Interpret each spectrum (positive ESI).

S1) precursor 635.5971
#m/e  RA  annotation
635.5984  100.00  C41H79O4+ (precursor)
71.0864  43.09  C5H11+
57.0708  39.43  C4H9+
95.0862  27.05  C7H11+
85.1020  23.10  C6H13+
81.0708  20.67  C6H9+
97.1019  14.71  C7H13+
67.0550  13.06  C5H7+
83.0863  13.05  C6H11+
109.1019  12.68  C8H13+
Call: Ion formula probably C41H79O4+. Elutes at 15.3 min.

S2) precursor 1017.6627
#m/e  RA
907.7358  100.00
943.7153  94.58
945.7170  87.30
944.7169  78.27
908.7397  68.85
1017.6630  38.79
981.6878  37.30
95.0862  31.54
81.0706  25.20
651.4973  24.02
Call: Mass differences fit HCl to 981.6878. Fragments with one fitting formula: 95.0862 C7H11+, 81.0706 C6H9+. Elutes at 15.3 min.

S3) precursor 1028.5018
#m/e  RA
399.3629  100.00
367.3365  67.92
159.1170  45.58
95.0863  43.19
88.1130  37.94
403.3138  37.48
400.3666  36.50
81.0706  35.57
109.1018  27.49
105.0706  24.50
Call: Fragments with one fitting formula: 109.1018 C8H13+, 105.0706 C8H9+, 95.0863 C7H11+, 88.1130 C5H14N+, 81.0706 C6H9+. Elutes at 15.1 min.

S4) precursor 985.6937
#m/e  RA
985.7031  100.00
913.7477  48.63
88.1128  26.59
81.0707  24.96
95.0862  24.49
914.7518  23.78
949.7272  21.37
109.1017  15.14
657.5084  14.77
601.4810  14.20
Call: Mass differences fit HCl to 949.7272. Fragments with one fitting formula: 109.1017 C8H13+, 95.0862 C7H11+, 88.1128 C5H14N+, 81.0707 C6H9+. Elutes at 15.2 min.

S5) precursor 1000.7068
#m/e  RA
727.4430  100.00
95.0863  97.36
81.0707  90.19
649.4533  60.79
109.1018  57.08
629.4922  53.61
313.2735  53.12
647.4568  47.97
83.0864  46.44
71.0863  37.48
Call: Fragments with one fitting formula: 109.1018 C8H13+, 95.0863 C7H11+, 83.0864 C6H11+, 81.0707 C6H9+, 71.0863 C5H11+. Elutes at 15.1 min.

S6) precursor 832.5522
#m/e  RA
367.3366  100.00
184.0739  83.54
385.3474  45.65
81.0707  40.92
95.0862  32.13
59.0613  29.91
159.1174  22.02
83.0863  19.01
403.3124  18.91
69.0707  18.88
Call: Fragments with one fitting formula: 159.1174 C12H15+, 95.0862 C7H11+, 83.0863 C6H11+, 81.0707 C6H9+, 69.0707 C5H9+, 59.0613 C2H7N2+. Elutes at 15.1 min.

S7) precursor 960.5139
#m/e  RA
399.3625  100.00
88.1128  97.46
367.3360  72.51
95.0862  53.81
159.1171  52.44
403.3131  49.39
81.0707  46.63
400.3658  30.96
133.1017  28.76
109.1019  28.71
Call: Fragments with one fitting formula: 133.1017 C10H13+, 109.1019 C8H13+, 95.0862 C7H11+, 88.1128 C5H14N+, 81.0707 C6H9+. Elutes at 15.1 min.

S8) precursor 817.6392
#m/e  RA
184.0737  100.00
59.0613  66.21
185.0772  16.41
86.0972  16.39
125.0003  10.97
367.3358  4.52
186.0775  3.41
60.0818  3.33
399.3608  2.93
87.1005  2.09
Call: Fragments with one fitting formula: 86.0972 C5H12N+, 59.0613 C2H7N2+. Elutes at 15.3 min.

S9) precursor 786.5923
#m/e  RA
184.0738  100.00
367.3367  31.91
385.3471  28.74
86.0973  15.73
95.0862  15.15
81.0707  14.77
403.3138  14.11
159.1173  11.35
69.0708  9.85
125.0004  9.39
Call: Fragments with one fitting formula: 95.0862 C7H11+, 86.0973 C5H12N+, 81.0707 C6H9+, 69.0708 C5H9+. Elutes at 15.1 min.

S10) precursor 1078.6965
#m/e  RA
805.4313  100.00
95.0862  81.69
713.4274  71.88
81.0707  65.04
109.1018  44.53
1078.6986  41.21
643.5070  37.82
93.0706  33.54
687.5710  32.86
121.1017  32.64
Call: Fragments with one fitting formula: 121.1017 C9H13+, 109.1018 C8H13+, 95.0862 C7H11+, 93.0706 C7H9+, 81.0707 C6H9+. Elutes at 15.1 min.

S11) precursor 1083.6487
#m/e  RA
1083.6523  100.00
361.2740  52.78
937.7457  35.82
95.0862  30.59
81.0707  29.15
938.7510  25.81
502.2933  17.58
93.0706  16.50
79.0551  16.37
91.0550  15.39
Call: Fragments with one fitting formula: 95.0862 C7H11+, 93.0706 C7H9+, 91.0550 C7H7+, 81.0707 C6H9+, 79.0551 C6H7+. Elutes at 15.1 min.

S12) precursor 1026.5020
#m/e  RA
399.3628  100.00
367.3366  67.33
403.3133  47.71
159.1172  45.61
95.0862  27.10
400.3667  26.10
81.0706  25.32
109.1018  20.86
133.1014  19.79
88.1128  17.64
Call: Fragments with one fitting formula: 109.1018 C8H13+, 95.0862 C7H11+, 88.1128 C5H14N+, 81.0706 C6H9+. Elutes at 15.1 min.

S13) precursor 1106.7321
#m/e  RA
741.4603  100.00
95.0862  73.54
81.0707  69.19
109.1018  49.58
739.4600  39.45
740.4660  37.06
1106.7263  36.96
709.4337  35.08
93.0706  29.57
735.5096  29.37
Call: Fragments with one fitting formula: 109.1018 C8H13+, 95.0862 C7H11+, 93.0706 C7H9+, 81.0707 C6H9+. Elutes at 15.2 min.

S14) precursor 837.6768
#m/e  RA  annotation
59.0613  100.00  C2H7N2+
435.2049  31.27
367.3362  18.99
88.1129  15.97  C5H14N+
184.0740  15.87
363.2514  15.36
81.0707  13.82  C6H9+
368.3408  12.13
95.0861  11.17  C7H11+
86.0972  10.85  C5H12N+
Call: Ion C47H95N2NaO6P+, likely [M+Na]+ of C47H95N2O6P; structure open. A better scan would help confirm this. Estimated probability 0.77. Elutes at 15.2 min.

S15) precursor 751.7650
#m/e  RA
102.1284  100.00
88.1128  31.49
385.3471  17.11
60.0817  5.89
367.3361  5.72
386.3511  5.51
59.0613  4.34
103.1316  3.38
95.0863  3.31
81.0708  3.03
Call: Fragments with one fitting formula: 102.1284 C6H16N+, 88.1128 C5H14N+, 60.0817 C3H10N+. Tentative formulas, best first: C48H99N2O3+ 0.23. Elutes at 15.1 min.

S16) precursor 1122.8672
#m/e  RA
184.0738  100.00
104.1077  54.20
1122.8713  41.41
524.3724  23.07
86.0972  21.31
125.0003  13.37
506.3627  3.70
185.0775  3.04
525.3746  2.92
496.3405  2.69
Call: Fragments with one fitting formula: 104.1077 C5H14NO+, 86.0972 C5H12N+. Elutes at 15.3 min.

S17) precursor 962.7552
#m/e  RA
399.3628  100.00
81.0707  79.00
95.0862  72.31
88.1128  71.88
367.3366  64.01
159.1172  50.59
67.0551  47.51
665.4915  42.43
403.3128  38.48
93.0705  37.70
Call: Fragments with one fitting formula: 95.0862 C7H11+, 93.0705 C7H9+, 88.1128 C5H14N+, 81.0707 C6H9+, 67.0551 C5H7+. Elutes at 15.3 min.

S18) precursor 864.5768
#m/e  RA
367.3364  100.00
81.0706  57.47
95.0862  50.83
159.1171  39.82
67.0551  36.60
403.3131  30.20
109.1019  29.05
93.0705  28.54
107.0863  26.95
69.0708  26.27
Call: Fragments with one fitting formula: 109.1019 C8H13+, 107.0863 C8H11+, 95.0862 C7H11+, 93.0705 C7H9+, 81.0706 C6H9+, 69.0708 C5H9+, 67.0551 C5H7+. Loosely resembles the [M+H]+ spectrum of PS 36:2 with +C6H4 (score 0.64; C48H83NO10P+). Elutes at 15.2 min.

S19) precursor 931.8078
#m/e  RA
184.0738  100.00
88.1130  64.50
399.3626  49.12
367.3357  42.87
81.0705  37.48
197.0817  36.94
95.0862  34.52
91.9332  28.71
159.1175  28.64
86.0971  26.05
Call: Fragments with one fitting formula: 159.1175 C12H15+, 95.0862 C7H11+, 88.1130 C5H14N+, 86.0971 C5H12N+, 81.0705 C6H9+. Elutes at 15.1 min.

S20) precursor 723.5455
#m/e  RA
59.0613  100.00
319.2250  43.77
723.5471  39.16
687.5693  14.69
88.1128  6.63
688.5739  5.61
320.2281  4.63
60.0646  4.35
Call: Mass differences fit HCl to 687.5693. Fragments with one fitting formula: 88.1128 C5H14N+, 59.0613 C2H7N2+. Elutes at 15.3 min.

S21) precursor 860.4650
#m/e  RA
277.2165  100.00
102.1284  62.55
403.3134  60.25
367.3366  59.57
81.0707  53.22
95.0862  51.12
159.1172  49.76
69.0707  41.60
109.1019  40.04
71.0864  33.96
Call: Fragments with one fitting formula: 109.1019 C8H13+, 102.1284 C6H16N+, 95.0862 C7H11+, 81.0707 C6H9+, 71.0864 C5H11+, 69.0707 C5H9+. Elutes at 15.3 min.

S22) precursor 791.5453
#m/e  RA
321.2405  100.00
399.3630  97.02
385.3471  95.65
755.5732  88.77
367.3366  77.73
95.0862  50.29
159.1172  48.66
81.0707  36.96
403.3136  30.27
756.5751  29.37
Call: Mass differences fit HCl to 755.5732. Fragments with one fitting formula: 95.0862 C7H11+, 81.0707 C6H9+. Elutes at 15.3 min.

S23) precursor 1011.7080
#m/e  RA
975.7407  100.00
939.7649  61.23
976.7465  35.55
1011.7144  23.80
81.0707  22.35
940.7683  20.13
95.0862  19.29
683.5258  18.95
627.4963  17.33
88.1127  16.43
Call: Mass differences fit HCl to 975.7407. Fragments with one fitting formula: 95.0862 C7H11+, 88.1127 C5H14N+, 81.0707 C6H9+. Elutes at 15.1 min.

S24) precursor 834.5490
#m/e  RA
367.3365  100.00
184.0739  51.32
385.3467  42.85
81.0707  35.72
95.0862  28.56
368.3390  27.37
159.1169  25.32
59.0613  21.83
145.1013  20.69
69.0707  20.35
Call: Fragments with one fitting formula: 95.0862 C7H11+, 81.0707 C6H9+, 69.0707 C5H9+, 59.0613 C2H7N2+. Elutes at 15.1 min.

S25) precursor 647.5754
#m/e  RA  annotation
647.5743  100.00  C45H75O2+ (precursor)
81.0707  65.77  C6H9+
95.0863  54.64  C7H11+
279.2325  44.51  C18H31O2+
109.1018  30.47  C8H13+
67.0551  23.69  C5H7+
107.0861  22.89  C8H11+
369.3521  22.78  C27H45+
123.1173  19.37  C9H15+
147.1171  19.21  C11H15+
Call: Tentatively the lipid CE 18:3 (C45H74O2, [M+H]+). Estimated probability 0.58. Elutes at 15.1 min.

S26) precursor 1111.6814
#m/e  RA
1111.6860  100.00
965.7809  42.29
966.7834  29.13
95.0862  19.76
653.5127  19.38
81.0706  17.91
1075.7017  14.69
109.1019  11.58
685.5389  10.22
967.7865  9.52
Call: Fragments with one fitting formula: 109.1019 C8H13+, 95.0862 C7H11+, 81.0706 C6H9+. Elutes at 15.2 min.

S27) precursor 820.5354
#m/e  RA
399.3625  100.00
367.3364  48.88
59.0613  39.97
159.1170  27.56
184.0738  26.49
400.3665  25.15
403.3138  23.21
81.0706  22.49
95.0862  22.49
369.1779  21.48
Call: Fragments with one fitting formula: 95.0862 C7H11+, 81.0706 C6H9+, 59.0613 C2H7N2+. Elutes at 15.1 min.

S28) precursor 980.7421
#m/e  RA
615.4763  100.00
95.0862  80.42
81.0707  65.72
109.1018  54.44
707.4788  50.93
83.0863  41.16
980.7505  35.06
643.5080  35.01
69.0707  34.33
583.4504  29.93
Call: Fragments with one fitting formula: 109.1018 C8H13+, 95.0862 C7H11+, 83.0863 C6H11+, 81.0707 C6H9+, 69.0707 C5H9+. Elutes at 15.2 min.

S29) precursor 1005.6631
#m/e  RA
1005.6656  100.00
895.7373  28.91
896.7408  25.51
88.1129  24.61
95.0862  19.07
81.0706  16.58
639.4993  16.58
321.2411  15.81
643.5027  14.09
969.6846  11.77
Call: Fragments with one fitting formula: 95.0862 C7H11+, 88.1129 C5H14N+, 81.0706 C6H9+. Elutes at 15.2 min.

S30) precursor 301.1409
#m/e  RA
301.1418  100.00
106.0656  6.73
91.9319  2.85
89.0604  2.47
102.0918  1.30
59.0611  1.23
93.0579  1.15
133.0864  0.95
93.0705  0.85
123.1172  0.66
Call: Ion formula probably C16H22NaO4+. A better scan would help confirm this. Elutes at 15.2 min.

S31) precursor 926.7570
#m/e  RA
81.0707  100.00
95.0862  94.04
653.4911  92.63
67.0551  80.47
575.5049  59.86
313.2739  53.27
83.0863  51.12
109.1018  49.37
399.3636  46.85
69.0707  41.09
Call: Fragments with one fitting formula: 109.1018 C8H13+, 95.0862 C7H11+, 83.0863 C6H11+, 81.0707 C6H9+, 69.0707 C5H9+, 67.0551 C5H7+. Elutes at 15.2 min.

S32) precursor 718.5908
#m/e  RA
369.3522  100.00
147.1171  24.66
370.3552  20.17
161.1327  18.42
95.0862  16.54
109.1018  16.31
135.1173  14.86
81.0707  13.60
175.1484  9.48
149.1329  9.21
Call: Fragments with one fitting formula: 135.1173 C10H15+, 109.1018 C8H13+, 95.0862 C7H11+, 81.0707 C6H9+. Elutes at 15.3 min.

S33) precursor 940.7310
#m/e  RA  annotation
621.4889  100.00  C41H65O4+
91.0549  93.41  C7H7+
81.0707  92.33  C6H9+
95.0862  90.92  C7H11+
67.0551  87.84  C5H7+
93.0706  64.16  C7H9+
79.0550  63.57  C6H7+
105.0705  56.84  C8H9+
131.0859  55.13  C10H11+
117.0705  46.29  C9H9+
Call: Ion formula probably C61H98NO6+. A better scan would help confirm this. Estimated probability 0.66. Elutes at 15.1 min.

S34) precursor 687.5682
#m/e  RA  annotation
687.5698  100.00  C45H76NaO3+ (precursor)
319.2248  35.79  C18H32NaO3+
301.2144  14.38  C18H30NaO2+
369.3524  10.02
147.1169  6.85  C11H15+
95.0863  6.17  C7H11+
320.2287  5.24
81.0705  4.60  C6H9+
109.1018  4.17  C8H13+
161.1325  4.06  C12H17+
Call: Ion formula probably C45H76NaO3+. Estimated probability 0.57. Elutes at 15.1 min.

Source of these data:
Source: Homo sapiens
Instrument: Q-Exactive
Preparation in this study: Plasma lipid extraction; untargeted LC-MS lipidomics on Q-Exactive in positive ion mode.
Material: plasma
Clinical group: normal control
Method: positive mode LC-MS, Q-Exactive
Study: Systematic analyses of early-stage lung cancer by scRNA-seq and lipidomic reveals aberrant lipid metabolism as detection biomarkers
